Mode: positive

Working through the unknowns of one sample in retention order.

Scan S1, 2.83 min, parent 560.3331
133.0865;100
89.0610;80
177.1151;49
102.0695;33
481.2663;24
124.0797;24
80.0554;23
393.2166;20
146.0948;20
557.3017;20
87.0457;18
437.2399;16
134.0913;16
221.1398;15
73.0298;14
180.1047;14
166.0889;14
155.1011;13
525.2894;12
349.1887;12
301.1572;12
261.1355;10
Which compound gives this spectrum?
By mass alone: 133.0865 C6H13O3+. Commonly read as 133.0865 (polyethylene glycol unit), though other structures fit.

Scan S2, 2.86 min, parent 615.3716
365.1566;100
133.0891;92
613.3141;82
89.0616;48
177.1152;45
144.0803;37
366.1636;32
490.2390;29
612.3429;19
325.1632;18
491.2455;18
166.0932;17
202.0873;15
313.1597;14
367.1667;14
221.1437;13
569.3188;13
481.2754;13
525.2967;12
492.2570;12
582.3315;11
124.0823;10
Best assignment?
Ion formula probably C28H51N6O9+. This spectrum alone may not be enough to confirm it.
Peak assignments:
  133.0891 = C9H11N+•
  144.0803 = C10H10N+
  177.1152 = C11H15NO+•
  202.0873 = C12H12NO2+
  365.1566 = C14H25N2O9+
  481.2754 = C22H37N6O6+
  490.2390 = C19H34N6O9+•
  491.2455 = C19H35N6O9+
  525.2967 = C28H39N5O5+•
  569.3188 = C27H45N4O9+ loss of CH6N2

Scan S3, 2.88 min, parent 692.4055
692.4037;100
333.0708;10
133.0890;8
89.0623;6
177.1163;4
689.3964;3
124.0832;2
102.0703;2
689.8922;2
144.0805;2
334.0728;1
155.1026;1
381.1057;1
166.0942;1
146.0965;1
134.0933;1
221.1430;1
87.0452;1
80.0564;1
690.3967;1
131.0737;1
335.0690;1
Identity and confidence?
By mass alone: 146.0965 C10H12N+, 144.0805 C10H10N+.
